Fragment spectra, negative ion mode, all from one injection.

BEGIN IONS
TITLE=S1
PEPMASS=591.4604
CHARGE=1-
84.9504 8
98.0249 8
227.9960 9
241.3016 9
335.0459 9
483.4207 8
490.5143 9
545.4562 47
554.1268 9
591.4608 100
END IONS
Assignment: Composition C36H63O6-; not identified further. A better scan would help confirm this. RT 7.2 min. Collision energy 35.

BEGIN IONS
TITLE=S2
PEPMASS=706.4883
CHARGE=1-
125.0548 15 C2H9N2O4-
134.0474 100 C5H4N5-
177.2255 14
421.1563 13
611.0928 13
660.4871 97 C40H62N5O3- (CH2O2 lost)
706.4951 26 precursor
END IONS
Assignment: Ion formula probably C41H64N5O5-. RT 7.2 min. Collision energy 35.
Candidates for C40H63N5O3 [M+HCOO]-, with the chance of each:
  43% adenosylhopane, CC(CCC1OC(n2cnc3c(N)ncnc32)C(O)C1O)C1CCC2(C)C1CCC1(C)C2CCC2C3(C)CCCC(C)(C)C3CCC21C
  57% other

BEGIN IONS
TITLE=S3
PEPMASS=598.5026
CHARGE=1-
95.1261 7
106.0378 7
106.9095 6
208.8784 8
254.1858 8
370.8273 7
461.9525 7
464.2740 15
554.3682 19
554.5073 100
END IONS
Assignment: Composition C35H68NO6-; not identified further. A better scan would help confirm this. RT 7.3 min. Collision energy 35.

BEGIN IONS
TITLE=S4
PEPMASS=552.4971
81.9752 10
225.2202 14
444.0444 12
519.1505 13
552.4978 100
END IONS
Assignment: Ion formula probably C34H66NO4-. This ion alone may not settle the call. RT 7.3 min. Collision energy 35.

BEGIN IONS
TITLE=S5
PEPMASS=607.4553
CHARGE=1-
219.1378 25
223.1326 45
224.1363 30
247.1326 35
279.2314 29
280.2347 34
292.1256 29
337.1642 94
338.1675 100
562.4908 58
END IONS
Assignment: Ion formula probably C36H63O7-. A better scan would help confirm this. RT 7.3 min. Collision energy 35.

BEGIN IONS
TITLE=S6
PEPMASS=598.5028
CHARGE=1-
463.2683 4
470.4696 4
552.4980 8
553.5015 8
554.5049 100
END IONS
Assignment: Composition C35H68NO6-; not identified further. A better scan would help confirm this. RT 7.3 min. Collision energy 35.

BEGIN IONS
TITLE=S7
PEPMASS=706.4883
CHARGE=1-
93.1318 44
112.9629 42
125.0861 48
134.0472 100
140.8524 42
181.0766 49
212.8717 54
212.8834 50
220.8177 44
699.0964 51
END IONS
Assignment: Ion formula probably C41H64N5O5-. A better scan would help confirm this. Some main peaks are unassigned, so the spectrum may be mixed. RT 7.3 min. Collision energy 35.

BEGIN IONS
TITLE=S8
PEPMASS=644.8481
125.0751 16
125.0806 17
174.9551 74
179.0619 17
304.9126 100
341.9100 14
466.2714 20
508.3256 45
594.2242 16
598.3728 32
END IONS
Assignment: Likely inorganic or metal-containing ion. A better scan would help confirm this. RT 7.3 min. Collision energy 35.

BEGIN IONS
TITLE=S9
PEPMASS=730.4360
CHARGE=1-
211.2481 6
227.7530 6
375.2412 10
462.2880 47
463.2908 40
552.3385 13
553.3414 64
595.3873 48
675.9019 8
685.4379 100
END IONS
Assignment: Ranked ion formulas (unconfirmed): C37H64NO13- (75% of fragment height). RT 7.3 min. Collision energy 35.

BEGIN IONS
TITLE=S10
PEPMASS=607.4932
219.1378 18 C14H19O2-
223.1329 41 C13H19O3-
247.1327 32 C15H19O3-
279.2315 34 C18H31O2-
280.0938 15
281.2470 28 C18H33O2-
291.1224 30
337.1642 100
504.3448 18
561.4870 39 C36H65O4- (CH2O2 lost)
END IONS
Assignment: Composition C37H67O6-; not identified further. The spectrum may be mixed. RT 7.3 min. Collision energy 35.

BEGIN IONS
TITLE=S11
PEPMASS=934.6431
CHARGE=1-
101.8702 6
103.9126 5
125.8793 7
169.9927 9
409.6862 13
547.9481 12
888.6369 100 C52H91NO8P- (CH2O2 lost)
END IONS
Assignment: Ion formula probably C53H93NO10P-. A better scan would help confirm this. RT 7.3 min. Collision energy 35.

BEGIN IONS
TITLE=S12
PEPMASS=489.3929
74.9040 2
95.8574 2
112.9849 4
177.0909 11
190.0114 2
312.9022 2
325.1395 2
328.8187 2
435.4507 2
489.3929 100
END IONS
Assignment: Composition C31H53O4-; not identified further. A better scan would help confirm this. RT 7.3 min. Collision energy 35.

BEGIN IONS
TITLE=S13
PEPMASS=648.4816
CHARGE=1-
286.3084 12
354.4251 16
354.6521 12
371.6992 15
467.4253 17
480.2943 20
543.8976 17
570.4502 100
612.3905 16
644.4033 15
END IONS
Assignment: Ranked ion formulas (unconfirmed): C38H66NO7- (49% of fragment height). RT 7.3 min. Collision energy 35.

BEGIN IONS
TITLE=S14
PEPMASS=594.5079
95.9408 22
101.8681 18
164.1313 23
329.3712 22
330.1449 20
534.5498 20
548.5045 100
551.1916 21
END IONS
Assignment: Ion formula probably C36H68NO5-. Some main peaks are unassigned, so the spectrum may be mixed. RT 7.3 min. Collision energy 35.

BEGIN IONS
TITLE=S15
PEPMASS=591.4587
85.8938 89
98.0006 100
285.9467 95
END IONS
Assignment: Ion formula probably C36H63O6-. A better scan would help confirm this. The spectrum may be mixed. RT 7.3 min. Collision energy 35.

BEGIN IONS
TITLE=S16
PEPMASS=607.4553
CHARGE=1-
219.1379 18 C14H19O2-
223.1329 38 C13H19O3-
247.1327 23 C15H19O3-
279.2314 40 C18H31O2-
281.2473 41 C18H33O2-
291.1224 27 C16H19O5-
337.1642 100 C18H25O6-
504.3429 18
561.4871 51
607.4562 33 precursor
END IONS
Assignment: C36H63O7-; most likely C36H64O7 as [M-H]-. No structure assigned. RT 7.3 min. Collision energy 35.

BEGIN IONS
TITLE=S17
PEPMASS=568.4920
95.8707 18
113.0984 18
425.4070 16
474.8895 18
522.4876 100 C33H64NO3- (CH2O2 lost)
END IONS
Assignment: Ion formula probably C34H66NO5-. Likely class: Sphingolipids. RT 7.4 min. Collision energy 35.

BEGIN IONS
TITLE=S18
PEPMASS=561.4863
104.9066 12
112.9849 41
139.0583 12
162.9066 14
279.2315 56 C18H31O2-
281.2470 100 C18H33O2-
401.3845 13
422.3990 13
561.4854 63 precursor
END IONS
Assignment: Ion formula probably C36H65O4-. A better scan would help confirm this. RT 7.4 min. Collision energy 35.

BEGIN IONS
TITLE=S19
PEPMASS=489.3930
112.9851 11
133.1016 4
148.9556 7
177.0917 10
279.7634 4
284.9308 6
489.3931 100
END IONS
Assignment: Composition C31H53O4-; not identified further. A better scan would help confirm this. RT 7.4 min. Collision energy 35.

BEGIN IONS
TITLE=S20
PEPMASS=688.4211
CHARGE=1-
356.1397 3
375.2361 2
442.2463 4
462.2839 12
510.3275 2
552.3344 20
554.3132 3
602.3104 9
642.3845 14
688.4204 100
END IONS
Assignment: Ranked ion formulas (unconfirmed): C42H58NO7- (82% of fragment height). RT 7.4 min. Collision energy 35.

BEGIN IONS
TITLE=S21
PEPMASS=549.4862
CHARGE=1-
95.8781 23
155.8978 25
195.1695 24
267.2315 100 C17H31O2-
281.2468 51 C18H33O2-
299.2581 33 C18H35O3-
308.1400 23
344.0350 23
387.0783 28
549.4871 94 precursor
END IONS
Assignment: C35H65O4-; most likely C35H66O4 as [M-H]-. No structure assigned. RT 7.4 min. Collision energy 35.
Candidates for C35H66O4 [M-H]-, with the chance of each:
  10% 16-[(Z)-heptadec-10-enoyl]oxyoctadecanoic acid, CCCCCCC=CCCCCCCCCC(=O)OC(CC)CCCCCCCCCCCCCCC(=O)O
  8% 7-[(Z)-heptadec-10-enoyl]oxyoctadecanoic acid, CCCCCCC=CCCCCCCCCC(=O)OC(CCCCCCCCCCC)CCCCCC(=O)O
  8% 5-[(Z)-heptadec-10-enoyl]oxyoctadecanoic acid, CCCCCCC=CCCCCCCCCC(=O)OC(CCCCCCCCCCCCC)CCCC(=O)O
  8% 11-[(Z)-heptadec-10-enoyl]oxyoctadecanoic acid, CCCCCCC=CCCCCCCCCC(=O)OC(CCCCCCC)CCCCCCCCCC(=O)O
  7% 10-[(Z)-heptadec-10-enoyl]oxyoctadecanoic acid, CCCCCCC=CCCCCCCCCC(=O)OC(CCCCCCCC)CCCCCCCCC(=O)O
  59% other

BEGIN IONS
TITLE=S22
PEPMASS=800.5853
173.9305 24
191.9556 25
287.9589 25
311.3052 29
329.9097 29
406.7391 30
558.5398 33 C34H72NO4-
754.5806 100 C43H80NO9- (CH2O2 lost)
END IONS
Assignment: Composition C44H82NO11-; not identified further. Likely class: Sphingolipids. A better scan would help confirm this. RT 7.4 min. Collision energy 35.

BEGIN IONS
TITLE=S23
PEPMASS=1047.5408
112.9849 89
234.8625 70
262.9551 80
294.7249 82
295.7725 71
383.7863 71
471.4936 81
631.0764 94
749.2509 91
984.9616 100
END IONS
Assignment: Ion formula probably C51H83O22-. Some main peaks are unassigned, so the spectrum may be mixed. RT 7.4 min. Collision energy 35.

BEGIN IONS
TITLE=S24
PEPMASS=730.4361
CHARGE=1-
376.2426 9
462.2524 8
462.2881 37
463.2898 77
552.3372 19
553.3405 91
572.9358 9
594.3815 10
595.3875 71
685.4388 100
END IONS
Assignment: Ranked ion formulas (unconfirmed): C37H64NO13- (91% of fragment height). RT 7.4 min. Collision energy 35.

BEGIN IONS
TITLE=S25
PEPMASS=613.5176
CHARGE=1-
81.1085 19
205.1312 19
228.8174 18
264.7290 16
281.2472 48 C18H33O2-
299.2571 43 C18H35O3-
331.2622 88 C22H35O2-
390.2461 19
500.0140 22
613.5188 100 precursor
END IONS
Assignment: Ion formula probably C40H69O4-. RT 7.4 min. Collision energy 35.
Candidates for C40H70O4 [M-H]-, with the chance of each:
  22% CCCCCC=CCC=CCC=CCC=CCCCCCC(=O)OC(CCCCCCCCCCCCCCC)CC(=O)O
  7% CCC=CCC=CCC=CCC=CCCCCCCCCC(=O)OC(CCCCCCCCC)CCCCCCCC(=O)O
  6% CCCCCC=CCC=CCC=CCC=CCCCCCC(=O)OC(CCCCC)CCCCCCCCCCCC(=O)O
  5% 12-hydroxy stearic acid-C22:4, CCCCCC=CCC=CCC=CCC=CCCCCCC(=O)OC(CCCCCC)CCCCCCCCCCC(=O)O
  5% CCCCCC=CCC=CCC=CCC=CCCCCCC(=O)OC(CCCCCCCCCC)CCCCCCC(=O)O
  55% other

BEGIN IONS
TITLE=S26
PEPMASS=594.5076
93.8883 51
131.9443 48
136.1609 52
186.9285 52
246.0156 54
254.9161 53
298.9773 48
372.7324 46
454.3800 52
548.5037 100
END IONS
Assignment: Ion formula probably C36H68NO5-. A better scan would help confirm this. Some main peaks are unassigned, so the spectrum may be mixed. RT 7.4 min. Collision energy 35.

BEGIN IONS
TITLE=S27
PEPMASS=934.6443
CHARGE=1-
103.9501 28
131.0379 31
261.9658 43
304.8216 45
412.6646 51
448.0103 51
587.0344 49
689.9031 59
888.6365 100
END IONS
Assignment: Ion formula probably C53H93NO10P-. A better scan would help confirm this. Some main peaks are unassigned, so the spectrum may be mixed. RT 7.4 min. Collision energy 35.

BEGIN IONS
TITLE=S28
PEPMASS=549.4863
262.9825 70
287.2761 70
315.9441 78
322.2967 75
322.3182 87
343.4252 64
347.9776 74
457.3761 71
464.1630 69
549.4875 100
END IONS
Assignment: Ion formula probably C35H65O4-. A better scan would help confirm this. Some main peaks are unassigned, so the spectrum may be mixed. RT 7.5 min. Collision energy 35.

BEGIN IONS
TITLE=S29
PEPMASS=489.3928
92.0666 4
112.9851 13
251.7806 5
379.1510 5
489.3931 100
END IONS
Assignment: Composition C31H53O4-; not identified further. A better scan would help confirm this. RT 7.5 min. Collision energy 35.

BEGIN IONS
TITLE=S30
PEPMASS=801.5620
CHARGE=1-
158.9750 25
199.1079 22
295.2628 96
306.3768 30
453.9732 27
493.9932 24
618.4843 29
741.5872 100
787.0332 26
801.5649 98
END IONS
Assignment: Ion formula probably C44H82O10P-. A better scan would help confirm this. RT 7.5 min. Collision energy 35.

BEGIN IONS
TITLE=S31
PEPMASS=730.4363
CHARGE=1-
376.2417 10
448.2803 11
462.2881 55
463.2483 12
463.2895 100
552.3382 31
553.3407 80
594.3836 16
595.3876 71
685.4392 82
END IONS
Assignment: Ranked ion formulas (unconfirmed): C37H64NO13- (88% of fragment height). RT 7.5 min. Collision energy 35.

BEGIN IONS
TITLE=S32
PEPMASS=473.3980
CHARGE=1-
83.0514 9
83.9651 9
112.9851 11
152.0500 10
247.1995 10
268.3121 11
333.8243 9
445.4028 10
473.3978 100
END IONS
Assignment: Ion formula probably C31H53O3-. This ion alone may not settle the call. RT 7.5 min. Collision energy 35.

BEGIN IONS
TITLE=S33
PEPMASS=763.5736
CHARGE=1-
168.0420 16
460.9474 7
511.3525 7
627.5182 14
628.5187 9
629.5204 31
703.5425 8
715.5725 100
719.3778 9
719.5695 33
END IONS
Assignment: Ion formula probably C45H79O9-. This ion alone may not settle the call. RT 7.5 min. Collision energy 35.

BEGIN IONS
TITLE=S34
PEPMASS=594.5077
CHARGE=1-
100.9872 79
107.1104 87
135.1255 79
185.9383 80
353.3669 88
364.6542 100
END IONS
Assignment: Ion formula probably C36H68NO5-. A better scan would help confirm this. Some main peaks are unassigned, so the spectrum may be mixed. RT 7.5 min. Collision energy 35.

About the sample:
Source: Homo sapiens
Acquired on: Obitrap ID-X Tribrid
Material: tibial bone
Decomposition stage: Skeletonised
Time: 790 days post-mortem
Method: HILIC, negative ESI, metabolomics
Clinical group: deceased body donor
Project: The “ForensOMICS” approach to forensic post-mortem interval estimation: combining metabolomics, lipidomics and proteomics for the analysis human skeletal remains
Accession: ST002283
